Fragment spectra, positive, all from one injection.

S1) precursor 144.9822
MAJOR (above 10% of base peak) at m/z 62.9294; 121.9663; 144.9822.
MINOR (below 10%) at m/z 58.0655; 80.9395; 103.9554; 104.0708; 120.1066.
Reads as inorganic or metal-containing ion. Confidence 0.80. It comes off at 12.1 min. CE 53.

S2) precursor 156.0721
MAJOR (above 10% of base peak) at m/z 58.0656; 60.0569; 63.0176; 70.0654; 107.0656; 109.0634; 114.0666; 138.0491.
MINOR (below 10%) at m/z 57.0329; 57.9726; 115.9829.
Unknown. It comes off at 12.1 min. CE 53.

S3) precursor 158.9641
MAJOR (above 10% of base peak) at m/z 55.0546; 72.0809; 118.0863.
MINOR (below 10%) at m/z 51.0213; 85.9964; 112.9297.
Not annotated. It comes off at 12.1 min. CE 53.

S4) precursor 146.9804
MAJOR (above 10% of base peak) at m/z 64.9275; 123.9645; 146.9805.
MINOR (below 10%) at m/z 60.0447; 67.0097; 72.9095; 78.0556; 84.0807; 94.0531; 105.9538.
Reads as inorganic or metal-containing ion. Confidence 0.80. It comes off at 12.2 min. CE 53.

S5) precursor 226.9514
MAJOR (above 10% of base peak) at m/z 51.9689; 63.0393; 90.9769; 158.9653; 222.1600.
Reads as inorganic or metal-containing ion. Confidence 0.65. It comes off at 12.2 min. CE 53.

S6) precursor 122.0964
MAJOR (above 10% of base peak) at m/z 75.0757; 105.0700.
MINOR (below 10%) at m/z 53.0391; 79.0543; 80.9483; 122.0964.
Ion formula C8H12N+; adduct and structure open. Much of the strong signal is not assigned to this ion. The spectrum may be mixed. It comes off at 12.2 min. CE 53.

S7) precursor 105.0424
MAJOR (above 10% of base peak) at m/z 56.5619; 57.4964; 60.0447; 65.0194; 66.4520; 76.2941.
Tentative composition C4H6N2Na+. Another ion of the same compound would help confirm this. Much of the strong signal is not assigned to this ion. It comes off at 12.2 min. CE 53.

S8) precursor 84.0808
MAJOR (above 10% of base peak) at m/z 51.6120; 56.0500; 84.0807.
Ion formula C5H10N+; adduct and structure open. Possibly formed in the source. Confidence 0.93. The spectrum may be mixed. It comes off at 12.2 min. CE 53.
Annotated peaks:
  m/z 56.0500 C3H6N+
  m/z 84.0807 precursor

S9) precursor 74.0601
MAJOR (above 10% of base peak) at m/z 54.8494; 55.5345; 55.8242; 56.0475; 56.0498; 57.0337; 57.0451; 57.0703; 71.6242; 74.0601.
Ion C3H8NO+, likely [M+H]+ of C3H7NO; structure open. The spectrum may be mixed. It comes off at 12.2 min. CE 53.

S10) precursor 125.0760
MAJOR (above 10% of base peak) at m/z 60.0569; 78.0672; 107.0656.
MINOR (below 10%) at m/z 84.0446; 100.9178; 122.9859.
Losses from the precursor: H2O to 107.0656. It comes off at 12.2 min. CE 53.

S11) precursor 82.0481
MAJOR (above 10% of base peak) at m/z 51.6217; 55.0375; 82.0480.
Ion formula C4H5N2+; adduct and structure open. The selected precursor is its M+1 isotope peak. It comes off at 12.2 min. CE 53.

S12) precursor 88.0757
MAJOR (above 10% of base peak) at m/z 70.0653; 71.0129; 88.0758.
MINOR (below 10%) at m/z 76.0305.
Ion C4H10NO+, likely [M+H]+ of C4H9NO; structure open. It comes off at 12.2 min. CE 53.

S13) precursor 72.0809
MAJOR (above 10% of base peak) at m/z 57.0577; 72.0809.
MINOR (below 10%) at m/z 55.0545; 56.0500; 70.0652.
Ion formula C4H10N+; adduct and structure open. Confidence 1.00. It comes off at 12.2 min. CE 53.
Annotated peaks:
  m/z 55.0545 C4H7+
  m/z 56.0500 C3H6N+
  m/z 72.0809 precursor

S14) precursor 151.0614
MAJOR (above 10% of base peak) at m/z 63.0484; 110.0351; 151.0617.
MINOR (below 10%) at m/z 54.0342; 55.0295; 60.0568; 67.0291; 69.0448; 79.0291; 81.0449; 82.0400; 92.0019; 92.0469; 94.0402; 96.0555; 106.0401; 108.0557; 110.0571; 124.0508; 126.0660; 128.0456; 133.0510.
Ion formula C6H7N4O+; adduct and structure open. It comes off at 12.3 min. CE 53.

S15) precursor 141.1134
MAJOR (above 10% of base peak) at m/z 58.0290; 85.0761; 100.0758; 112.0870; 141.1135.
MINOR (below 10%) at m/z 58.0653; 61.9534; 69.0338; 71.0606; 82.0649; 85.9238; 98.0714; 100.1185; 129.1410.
Ion formula C6H13N4+; adduct and structure open. It comes off at 12.3 min. CE 53.

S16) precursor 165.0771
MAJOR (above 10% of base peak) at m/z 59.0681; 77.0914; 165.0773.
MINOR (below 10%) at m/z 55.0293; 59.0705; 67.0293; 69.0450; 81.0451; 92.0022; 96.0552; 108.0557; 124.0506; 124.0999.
Ion C7H9N4O+, likely [M+H]+ of C7H8N4O; structure open. It comes off at 12.3 min. CE 53.

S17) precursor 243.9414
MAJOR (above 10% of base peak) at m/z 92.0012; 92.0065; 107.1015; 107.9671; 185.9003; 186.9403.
Probably not a sample metabolite as such: salt cluster ion, C2H2NO7Na4+. A better scan would help confirm this. Confidence 0.94. It comes off at 12.3 min. CE 53.

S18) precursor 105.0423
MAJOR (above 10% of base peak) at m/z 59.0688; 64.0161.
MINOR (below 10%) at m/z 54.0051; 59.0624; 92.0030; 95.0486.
Tentative composition C4H6N2Na+. Confidence 0.65. It comes off at 12.3 min. CE 53.
Annotated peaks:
  m/z 64.0161 C2H3NNa+

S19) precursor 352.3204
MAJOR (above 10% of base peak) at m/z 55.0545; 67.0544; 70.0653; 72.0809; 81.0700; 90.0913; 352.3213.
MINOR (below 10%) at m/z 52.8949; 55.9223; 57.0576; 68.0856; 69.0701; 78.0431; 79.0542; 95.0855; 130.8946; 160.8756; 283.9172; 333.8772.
[M+H]+ of C22H41NO2; a weak lead is 2-(dimethylamino)ethyl (9Z,12Z)-octadeca-9,12-dienoate, CCCCCC=CCC=CCCCCCCCC(=O)OCCN(C)C or something close to it. Confidence 0.54. It comes off at 12.3 min. CE 53.
Annotated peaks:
  m/z 55.0545 C4H7+
  m/z 67.0544 C5H7+
  m/z 69.0701 C5H9+
  m/z 70.0653 C4H8N+
  m/z 72.0809 C4H10N+
  m/z 79.0542 C6H7+
  m/z 81.0700 C6H9+
  m/z 90.0913 C4H12NO+
  m/z 95.0855 C7H11+
  m/z 352.3213 precursor
Possible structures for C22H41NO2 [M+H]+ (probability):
  2-(dimethylamino)ethyl (9Z,12Z)-octadeca-9,12-dienoate, CCCCCC=CCC=CCCCCCCCC(=O)OCCN(C)C 0.54
  N-(1-hydroxybutan-2-yl)octadeca-9,12-dienamide, CCCCCC=CCC=CCCCCCCCC(=O)NC(CC)CO 0.05
  not listed 0.41

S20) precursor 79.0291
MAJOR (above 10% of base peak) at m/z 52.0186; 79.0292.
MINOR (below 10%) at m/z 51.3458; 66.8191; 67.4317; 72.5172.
Ion C4H3N2+, likely [M+H]+ of C4H2N2; structure open. A better scan would help confirm this. Confidence 0.80. The spectrum may be mixed. It comes off at 12.3 min. CE 53.
Annotated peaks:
  m/z 52.0186 C3H2N+
  m/z 79.0292 precursor
Possible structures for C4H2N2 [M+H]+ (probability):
  fumaronitrile, N#CC=CC#N 0.10
  2,6-diazabicyclo[2.2.0]hexa-1(6),2,4-triene, c1nc2ncc1-2 0.03
  not listed 0.87

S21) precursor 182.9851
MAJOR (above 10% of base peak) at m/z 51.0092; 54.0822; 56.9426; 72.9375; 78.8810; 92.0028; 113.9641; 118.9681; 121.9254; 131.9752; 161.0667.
Reads as inorganic or metal-containing ion. Confidence 0.65. It comes off at 12.4 min. CE 53.

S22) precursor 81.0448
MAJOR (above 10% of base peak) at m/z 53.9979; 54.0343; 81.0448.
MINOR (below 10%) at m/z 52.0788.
Ion C4H5N2+, likely [M+H]+ of C4H4N2; structure open. Confidence 0.80. It comes off at 12.4 min. CE 53.
Annotated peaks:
  m/z 54.0343 C3H4N+
  m/z 81.0448 precursor
Possible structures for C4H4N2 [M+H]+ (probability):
  Pyrimidine, c1cncnc1 0.38
  Pyrazine, c1cnccn1 0.10
  Pyridazine, c1ccnnc1 0.05
  not listed 0.47

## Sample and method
Instrument: Thermo Q Exactive Orbitrap
Sample: run type: blank
Project: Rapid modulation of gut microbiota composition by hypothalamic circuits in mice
